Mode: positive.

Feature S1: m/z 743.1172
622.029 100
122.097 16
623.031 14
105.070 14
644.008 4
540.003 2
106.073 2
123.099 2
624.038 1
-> Small ions: 122.097 C8H12N+, 105.070 C8H9+. Eluted at 0.9 min.

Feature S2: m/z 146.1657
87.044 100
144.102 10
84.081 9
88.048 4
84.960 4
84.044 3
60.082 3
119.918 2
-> Ion formula C7H20N3+; adduct and structure open. This scan alone may not settle the call. Much of the strong signal is not assigned to this ion. Eluted at 0.2 min.

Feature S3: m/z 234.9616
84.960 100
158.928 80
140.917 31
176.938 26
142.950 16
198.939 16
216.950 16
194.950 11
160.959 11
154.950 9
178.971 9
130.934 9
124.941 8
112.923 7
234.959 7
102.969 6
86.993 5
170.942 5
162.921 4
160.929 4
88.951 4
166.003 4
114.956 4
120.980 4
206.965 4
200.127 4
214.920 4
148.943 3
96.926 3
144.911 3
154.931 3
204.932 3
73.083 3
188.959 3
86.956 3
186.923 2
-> Likely inorganic or metal-containing ion. Confidence 0.80. Eluted at 0.2 min.

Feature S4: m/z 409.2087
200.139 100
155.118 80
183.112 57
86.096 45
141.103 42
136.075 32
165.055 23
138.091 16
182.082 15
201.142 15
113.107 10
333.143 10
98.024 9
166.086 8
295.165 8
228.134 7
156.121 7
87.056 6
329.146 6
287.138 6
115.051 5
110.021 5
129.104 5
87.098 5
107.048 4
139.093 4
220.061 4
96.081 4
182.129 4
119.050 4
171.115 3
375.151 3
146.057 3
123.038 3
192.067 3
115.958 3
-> Tentatively Asn-Leu-Tyr, CC(C)CC(NC(=O)C(N)CC(N)=O)C(=O)NC(Cc1ccc(O)cc1)C(=O)O or a related isomer (C19H28N4O6, [M+H]+). Confidence 0.52. Eluted at 2.9 min.
Ranked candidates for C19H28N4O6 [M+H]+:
  0.42 Asn-Leu-Tyr, CC(C)CC(NC(=O)C(N)CC(N)=O)C(=O)NC(Cc1ccc(O)cc1)C(=O)O
  0.10 Asn-Ile-Tyr, CCC(C)C(NC(=O)C(N)CC(N)=O)C(=O)NC(Cc1ccc(O)cc1)C(=O)O
  0.48 other
Annotated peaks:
  86.096 C5H12N+
  87.056 C3H7N2O+
  98.024 C4H4NO2+
  113.107 C6H13N2+
  136.075 C8H10NO+
  138.091 C8H12NO+
  141.103 C7H13N2O+
  155.118 C8H15N2O+
  165.055 C9H9O3+
  166.086 C9H12NO2+
  182.082 C9H12NO3+
  183.112 C9H15N2O2+
  200.139 C9H18N3O2+
  220.061 C11H10NO4+ (C8H19N3O2 lost)
  228.134 C10H18N3O3+ (C9H11NO3 lost)
  287.138 C16H19N2O3+ (C3H10N2O3 lost)
  295.165 C15H23N2O4+ (C4H6N2O2 lost)
  329.146 C13H21N4O6+ (C6H8 lost)
  333.143 C17H21N2O5+ (C2H8N2O lost)

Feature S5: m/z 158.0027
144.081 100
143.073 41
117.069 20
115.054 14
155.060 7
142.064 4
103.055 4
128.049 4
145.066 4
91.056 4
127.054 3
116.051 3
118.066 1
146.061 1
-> Not annotated. Eluted at 1.8 min.

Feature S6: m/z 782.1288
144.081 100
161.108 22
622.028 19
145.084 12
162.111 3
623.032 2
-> Small ions: 161.108 C10H13N2+, 144.081 C10H10N+. Eluted at 1.8 min.

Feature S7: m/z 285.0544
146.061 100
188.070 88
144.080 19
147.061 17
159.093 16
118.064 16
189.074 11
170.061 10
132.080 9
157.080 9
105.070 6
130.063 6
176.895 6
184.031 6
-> [M+H]+ of C11H12N2O5S, probably 3-(1H-indol-3-yl)-2-(sulfoamino)propanoic acid, O=C(O)C(Cc1c[nH]c2ccccc12)NS(=O)(=O)O. Confidence 0.73. Eluted at 1.0 min.
Ranked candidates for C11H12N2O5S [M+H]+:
  0.73 3-(1H-indol-3-yl)-2-(sulfoamino)propanoic acid, O=C(O)C(Cc1c[nH]c2ccccc12)NS(=O)(=O)O
  0.27 other
Annotated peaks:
  105.070 C8H9+ (C3H4N2O5S lost)
  118.064 C8H8N+ (piece *c1c[nH]c2ccccc12)
  144.080 C10H10N+ (CH3NO5S lost)
  146.061 C9H8NO+ (C2H5NO4S lost)
  188.070 C11H10NO2+ (piece *C(Cc1c[nH]c2ccccc12)C(=O)O)

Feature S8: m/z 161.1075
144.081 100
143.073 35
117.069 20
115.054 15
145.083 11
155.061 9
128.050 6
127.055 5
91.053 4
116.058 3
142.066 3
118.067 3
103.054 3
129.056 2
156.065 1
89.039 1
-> [M+H]+ of C10H12N2, probably Tryptamine, NCCc1c[nH]c2ccccc12. Confidence 0.83. Eluted at 1.8 min.
Ranked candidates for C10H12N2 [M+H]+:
  0.83 Tryptamine, NCCc1c[nH]c2ccccc12
  0.17 other
Annotated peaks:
  115.054 C9H7+ (CH6N2 lost)
  143.073 C10H9N+•
  144.081 C10H10N+ (NH3 lost)

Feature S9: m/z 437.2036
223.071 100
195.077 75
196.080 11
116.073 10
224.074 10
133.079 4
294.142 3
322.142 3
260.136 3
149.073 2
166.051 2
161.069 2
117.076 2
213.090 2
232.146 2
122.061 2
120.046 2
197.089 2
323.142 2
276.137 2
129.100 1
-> Tentative composition C20H29N4O7+. Confidence 0.58. Eluted at 2.8 min.
Annotated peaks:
  195.077 C9H11N2O3+
  223.071 C10H11N2O4+

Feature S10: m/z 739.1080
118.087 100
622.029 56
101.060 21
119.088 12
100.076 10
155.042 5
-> Small ions: 118.087 C5H12NO2+, 101.060 C5H9O2+, 100.076 C5H10NO+. Eluted at 0.3 min.

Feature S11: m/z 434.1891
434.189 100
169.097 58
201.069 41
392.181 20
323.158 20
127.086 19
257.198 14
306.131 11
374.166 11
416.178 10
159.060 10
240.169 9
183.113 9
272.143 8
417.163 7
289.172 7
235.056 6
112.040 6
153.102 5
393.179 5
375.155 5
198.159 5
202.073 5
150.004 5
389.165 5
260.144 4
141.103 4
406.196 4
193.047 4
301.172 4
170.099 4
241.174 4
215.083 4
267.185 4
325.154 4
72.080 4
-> Ion C17H32N5O4S2+, likely [M+H]+ of C17H31N5O4S2; structure open. Confidence 0.83. Eluted at 0.6 min.
Annotated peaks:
  72.080 C4H10N+
  112.040 C5H6NO2+
  127.086 C6H11N2O+
  150.004 C4H8NOS2+
  153.102 C8H13N2O+
  169.097 C8H13N2O2+
  183.113 C9H15N2O2+
  193.047 C6H13N2OS2+
  198.159 C10H20N3O+
  235.056 C8H15N2O2S2+ (C9H17N3O2 lost)
  257.198 C12H25N4O2+ (C5H7NO2S2 lost)
  267.185 C10H27N4O2S+ (C7H5NO2S lost)
  272.143 C12H22N3O2S+ (C5H10N2O2S lost)
  306.131 C12H24N3O2S2+ (C5H8N2O2 lost)
  323.158 C12H27N4O2S2+ (C5H5NO2 lost)
  406.196 C16H32N5O3S2+ (CO lost)
  416.178 C17H30N5O3S2+ (H2O lost)
  417.163 C17H29N4O4S2+ (NH3 lost)
  434.189 precursor

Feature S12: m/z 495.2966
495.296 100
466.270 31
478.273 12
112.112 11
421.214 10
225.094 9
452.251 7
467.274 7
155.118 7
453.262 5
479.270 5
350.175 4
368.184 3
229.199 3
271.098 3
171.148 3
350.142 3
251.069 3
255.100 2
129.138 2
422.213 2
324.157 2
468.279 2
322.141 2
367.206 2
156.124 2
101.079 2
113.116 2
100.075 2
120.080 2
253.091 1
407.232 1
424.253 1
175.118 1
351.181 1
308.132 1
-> Ion C28H39N4O4+, likely [M+H]+ of C28H38N4O4; structure open. Confidence 0.75. Eluted at 3.1 min.
Ranked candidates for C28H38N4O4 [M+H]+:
  0.17 O=C1CC2NCCCNCCCCN(CCCN1)C(=O)CCc1ccc(O)c(c1)Oc1ccc2cc1 (in silico)
  0.83 other
Annotated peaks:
  112.112 C7H14N+
  120.080 C8H10N+
  129.138 C7H17N2+
  155.118 C8H15N2O+
  350.175 C22H24NO3+ (C6H15N3O lost)
  407.232 C25H31N2O3+ (C3H8N2O lost)
  453.262 C26H35N3O4+•
  466.270 C27H36N3O4+ (CH3N lost)
  495.296 precursor

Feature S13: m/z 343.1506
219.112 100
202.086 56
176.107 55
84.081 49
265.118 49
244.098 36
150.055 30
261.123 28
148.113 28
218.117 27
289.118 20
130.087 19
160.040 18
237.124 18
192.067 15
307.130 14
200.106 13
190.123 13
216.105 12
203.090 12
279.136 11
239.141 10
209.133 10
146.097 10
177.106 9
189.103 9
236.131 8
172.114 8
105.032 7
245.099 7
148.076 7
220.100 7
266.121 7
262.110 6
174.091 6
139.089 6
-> Ion C15H23N2O7+, likely [M+H]+ of C15H22N2O7; structure open. Confidence 0.89. Eluted at 0.5 min.
Ranked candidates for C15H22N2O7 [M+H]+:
  0.13 NC(CCCCn1c(C(=O)O)ccc1C1OCC(O)C1O)C(=O)O (in silico)
  0.87 other
Annotated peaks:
  84.081 C5H10N+
  130.087 C6H12NO2+
  146.097 C10H12N+ (C5H11NO7 lost)
  148.076 C9H10NO+ (C6H13NO6 lost)
  150.055 C8H8NO2+ (C7H15NO5 lost)
  160.040 C9H6NO2+ (C6H17NO5 lost)
  174.091 C11H12NO+ (C4H11NO6 lost)
  176.107 C11H14NO+ (C4H9NO6 lost)
  189.103 C11H13N2O+ (C4H10O6 lost)
  190.123 C12H16NO+ (C3H7NO6 lost)
  202.086 C12H12NO2+ (C3H11NO5 lost)
  218.117 C13H16NO2+ (C2H7NO5 lost)
  219.112 C12H15N2O2+ (C3H8O5 lost)
  237.124 C12H17N2O3+ (C3H6O4 lost)
  261.123 C14H17N2O3+ (CH6O4 lost)
  265.118 C13H17N2O4+ (C2H6O3 lost)
  289.118 C15H17N2O4+ (3 H2O lost)

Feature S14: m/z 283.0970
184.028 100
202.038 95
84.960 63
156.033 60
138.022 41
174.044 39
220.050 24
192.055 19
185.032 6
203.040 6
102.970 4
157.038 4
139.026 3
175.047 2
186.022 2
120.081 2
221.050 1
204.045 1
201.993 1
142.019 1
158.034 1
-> Reads as calcium adduct ion (CaC11H19N2O4+). Confidence 0.78. Eluted at 0.7 min.

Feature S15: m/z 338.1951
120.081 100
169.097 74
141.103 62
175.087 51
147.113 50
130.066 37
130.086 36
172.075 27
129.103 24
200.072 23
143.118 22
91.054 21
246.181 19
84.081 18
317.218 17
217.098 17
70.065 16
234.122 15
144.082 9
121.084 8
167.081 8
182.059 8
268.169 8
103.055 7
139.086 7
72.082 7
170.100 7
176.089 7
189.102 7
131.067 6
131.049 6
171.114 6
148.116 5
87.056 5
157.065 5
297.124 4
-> Small ions: 147.113 C6H15N2O2+, 143.118 C7H15N2O+, 141.103 C7H13N2O+, 130.086 C6H12NO2+, 120.081 C8H10N+, 103.055 C8H7+, 91.054 C7H7+, 87.056 C3H7N2O+, 84.081 C5H10N+, 70.065 C4H8N+. Commonly read as 120.081 (phenylalanine immonium), 91.054 (benzyl or tropylium), 84.081 (lysine or pipecolate immonium), though other structures fit. Eluted at 2.9 min.

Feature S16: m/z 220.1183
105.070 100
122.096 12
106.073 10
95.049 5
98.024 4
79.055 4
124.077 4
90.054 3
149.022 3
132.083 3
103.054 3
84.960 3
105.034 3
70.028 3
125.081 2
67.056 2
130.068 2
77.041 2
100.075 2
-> [M+H]+ of C9H17NO5, probably pantothenic acid, CC(C)(CO)C(O)C(=O)NCCC(=O)O. Confidence 0.77. Eluted at 1.0 min.
Ranked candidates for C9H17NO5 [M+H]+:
  0.77 pantothenic acid, CC(C)(CO)C(O)C(=O)NCCC(=O)O
  0.23 other
Annotated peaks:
  79.055 C6H7+ (C3H11NO5 lost)
  95.049 C6H7O+ (C3H11NO4 lost)
  98.024 C4H4NO2+ (C5H14O3 lost)
  105.070 C8H9+ (CH9NO5 lost)
  122.096 C8H12N+ (CH6O5 lost)

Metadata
Organism or sample type: Acinonyx jubatus
Instrument: maXis
Study design: Fecal metabolomes of captive cheetahs were profiled during a planned diet change, as part of a study of cheetah liver necrosis syndrome.
Sample metadata: treatment: diet transition phase 2; extract: 50% methanol; material: feces; method: C18 UHPLC, maXis Q-TOF, positive mode
Data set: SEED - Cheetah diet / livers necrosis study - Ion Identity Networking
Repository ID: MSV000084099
